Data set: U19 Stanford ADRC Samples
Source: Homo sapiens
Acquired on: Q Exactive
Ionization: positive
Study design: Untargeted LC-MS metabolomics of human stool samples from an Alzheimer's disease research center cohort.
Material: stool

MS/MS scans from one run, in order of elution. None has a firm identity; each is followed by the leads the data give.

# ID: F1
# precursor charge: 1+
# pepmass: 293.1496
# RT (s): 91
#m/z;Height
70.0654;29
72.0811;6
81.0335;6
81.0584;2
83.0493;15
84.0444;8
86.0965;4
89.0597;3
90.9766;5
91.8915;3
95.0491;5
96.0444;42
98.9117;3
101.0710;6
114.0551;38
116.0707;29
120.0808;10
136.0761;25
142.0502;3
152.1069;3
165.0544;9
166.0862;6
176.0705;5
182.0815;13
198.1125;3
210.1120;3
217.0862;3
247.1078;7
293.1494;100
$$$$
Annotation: Ion formula probably C15H21N2O4+. (p = 0.85).
Peaks:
70.0654: C4H8N+
72.0811: C4H10N+
81.0335: C5H5O+
83.0493: C5H7O+
84.0444: C4H6NO+
86.0965: C5H12N+
95.0491: C6H7O+ (loss of C9H14N2O3)
96.0444: C5H6NO+ (loss of C10H15NO3)
101.0710: C4H9N2O+ (loss of C11H12O3)
114.0551: C5H8NO2+ (loss of C10H13NO2)
116.0707: C5H10NO2+ (loss of C10H11NO2)
120.0808: C8H10N+ (loss of C7H11NO4)
136.0761: C8H10NO+ (loss of C7H11NO3)
142.0502: C6H8NO3+ (loss of C9H13NO)
152.1069: C9H14NO+ (loss of C6H7NO3)
165.0544: C9H9O3+ (loss of C6H12N2O)
166.0862: C9H12NO2+ (loss of C6H9NO2)
176.0705: C10H10NO2+ (loss of C5H11NO2)
182.0815: C9H12NO3+ (loss of C6H9NO)
198.1125: C10H16NO3+ (loss of C5H5NO)
210.1120: C11H16NO3+ (loss of C4H5NO)
217.0862: C13H13O3+ (loss of C2H8N2O)
247.1078: C13H15N2O3+ (loss of C2H6O)
293.1494: C15H21N2O4+ precursor

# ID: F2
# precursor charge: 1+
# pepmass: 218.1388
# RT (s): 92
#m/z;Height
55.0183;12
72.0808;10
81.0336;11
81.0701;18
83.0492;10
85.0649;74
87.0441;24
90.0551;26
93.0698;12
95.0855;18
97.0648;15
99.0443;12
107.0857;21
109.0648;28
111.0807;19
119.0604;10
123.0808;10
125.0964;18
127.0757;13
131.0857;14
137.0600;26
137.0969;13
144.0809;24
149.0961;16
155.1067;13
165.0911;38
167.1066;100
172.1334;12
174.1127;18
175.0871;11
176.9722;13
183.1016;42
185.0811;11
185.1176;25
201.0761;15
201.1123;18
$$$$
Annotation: The ion is C10H20NO4+. (p = 1.00).
Peaks:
55.0183: C3H3O+ (loss of C7H17NO3)
81.0336: C5H5O+ (loss of C5H15NO3)
81.0701: C6H9+ (loss of C4H11NO4)
83.0492: C5H7O+ (loss of C5H13NO3)
85.0649: C5H9O+ (loss of C5H11NO3)
87.0441: C4H7O2+ (loss of C6H13NO2)
93.0698: C7H9+ (loss of C3H11NO4)
95.0855: C7H11+ (loss of C3H9NO4)
97.0648: C6H9O+ (loss of C4H11NO3)
99.0443: C5H7O2+ (loss of C5H13NO2)
107.0857: C8H11+ (loss of C2H9NO4)
109.0648: C7H9O+ (loss of C3H11NO3)
111.0807: C7H11O+ (loss of C3H9NO3)
123.0808: C8H11O+ (loss of C2H9NO3)
125.0964: C8H13O+ (loss of C2H7NO3)
127.0757: C7H11O2+ (loss of C3H9NO2)
137.0600: C8H9O2+ (loss of C2H11NO2)
137.0969: C9H13O+ (loss of CH7NO3)
155.1067: C9H15O2+ (loss of CH5NO2)
165.0911: C10H13O2+ (loss of 2 H2O + NH3)
172.1334: C9H18NO2+ (loss of CH2O2)
174.1127: C8H16NO3+ (loss of C2H4O)
183.1016: C10H15O3+ (loss of H2O + NH3)
201.1123: C10H17O4+ (loss of NH3)

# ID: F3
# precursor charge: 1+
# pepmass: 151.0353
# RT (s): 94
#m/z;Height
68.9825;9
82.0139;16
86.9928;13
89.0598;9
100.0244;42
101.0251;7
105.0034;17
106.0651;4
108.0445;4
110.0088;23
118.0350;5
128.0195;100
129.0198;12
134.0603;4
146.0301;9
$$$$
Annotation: Probably not a sample metabolite as such: magnesium adduct ion, MgC5H7N2O2+. (p = 0.79)

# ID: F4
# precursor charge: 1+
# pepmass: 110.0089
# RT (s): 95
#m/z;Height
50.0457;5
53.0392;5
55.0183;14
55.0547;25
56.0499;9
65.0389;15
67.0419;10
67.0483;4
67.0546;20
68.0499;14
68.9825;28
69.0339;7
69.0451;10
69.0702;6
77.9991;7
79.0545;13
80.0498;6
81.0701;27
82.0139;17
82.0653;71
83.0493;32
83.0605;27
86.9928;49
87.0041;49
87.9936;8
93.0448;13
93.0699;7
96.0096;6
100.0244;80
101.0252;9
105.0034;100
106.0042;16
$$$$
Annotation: Probably not a sample metabolite as such: magnesium adduct ion, MgC3H4NO2+. (p = 0.79)

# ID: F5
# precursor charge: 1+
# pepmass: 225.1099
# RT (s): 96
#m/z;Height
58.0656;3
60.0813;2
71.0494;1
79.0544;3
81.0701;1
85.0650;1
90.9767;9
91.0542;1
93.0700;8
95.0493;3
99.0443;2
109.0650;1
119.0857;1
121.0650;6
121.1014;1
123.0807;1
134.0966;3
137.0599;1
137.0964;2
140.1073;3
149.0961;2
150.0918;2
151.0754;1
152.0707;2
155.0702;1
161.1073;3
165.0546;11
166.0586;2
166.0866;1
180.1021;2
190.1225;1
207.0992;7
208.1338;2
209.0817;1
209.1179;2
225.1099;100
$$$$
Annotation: C10H18NaO4+; most likely C10H18O4 as [M+Na]+. No structure assigned.

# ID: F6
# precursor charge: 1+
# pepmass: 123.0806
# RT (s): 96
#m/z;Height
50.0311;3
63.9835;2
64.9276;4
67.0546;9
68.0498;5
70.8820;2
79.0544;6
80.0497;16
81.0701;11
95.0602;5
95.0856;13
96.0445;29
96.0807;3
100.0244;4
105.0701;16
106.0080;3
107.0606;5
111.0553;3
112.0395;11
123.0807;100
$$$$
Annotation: The ion is C8H11O+. May be an in-source fragment.

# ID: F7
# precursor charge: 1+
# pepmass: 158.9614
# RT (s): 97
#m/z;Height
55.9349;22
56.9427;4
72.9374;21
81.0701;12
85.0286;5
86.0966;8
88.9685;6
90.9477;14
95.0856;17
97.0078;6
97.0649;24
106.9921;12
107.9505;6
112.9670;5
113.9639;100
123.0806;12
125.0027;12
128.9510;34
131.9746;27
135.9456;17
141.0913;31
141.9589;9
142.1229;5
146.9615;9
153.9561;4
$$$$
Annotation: Likely inorganic or metal-containing ion. (p = 0.80)

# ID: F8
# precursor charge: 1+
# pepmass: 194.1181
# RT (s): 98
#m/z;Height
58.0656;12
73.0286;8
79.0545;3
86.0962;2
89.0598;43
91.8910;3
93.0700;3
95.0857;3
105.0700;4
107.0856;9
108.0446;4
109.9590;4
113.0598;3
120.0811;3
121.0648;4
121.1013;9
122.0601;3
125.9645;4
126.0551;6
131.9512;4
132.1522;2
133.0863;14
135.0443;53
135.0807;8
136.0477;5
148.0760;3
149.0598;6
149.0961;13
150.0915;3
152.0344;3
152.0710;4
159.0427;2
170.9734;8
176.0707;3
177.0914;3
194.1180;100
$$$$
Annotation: C11H16NO2+; most likely C11H15NO2 as [M+H]+. No structure assigned. (p = 0.82).
Peaks:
58.0656: C3H8N+ (loss of C8H8O2)
73.0286: C3H5O2+ (loss of C8H11N)
79.0545: C6H7+ (loss of C5H9NO2)
86.0962: C5H12N+ (loss of C6H4O2)
93.0700: C7H9+ (loss of C4H7NO2)
95.0857: C7H11+ (loss of C4H5NO2)
105.0700: C8H9+ (loss of C3H7NO2)
107.0856: C8H11+ (loss of C3H5NO2)
108.0446: C6H6NO+ (loss of C5H10O)
113.0598: C6H9O2+ (loss of C5H7N)
120.0811: C8H10N+ (loss of C3H6O2)
121.0648: C8H9O+ (loss of C3H7NO)
121.1013: C9H13+ (loss of C2H3NO2)
122.0601: C7H8NO+ (loss of C4H8O)
126.0551: C6H8NO2+ (loss of C5H8)
135.0443: C8H7O2+ (loss of C3H9N)
135.0807: C9H11O+ (loss of C2H5NO)
148.0760: C9H10NO+ (loss of C2H6O)
149.0598: C9H9O2+ (loss of C2H7N)
149.0961: C10H13O+ (loss of CH3NO)
150.0915: C9H12NO+ (loss of C2H4O)
152.0710: C8H10NO2+ (loss of C3H6)
177.0914: C11H13O2+ (loss of NH3)
194.1180: C11H16NO2+ precursor
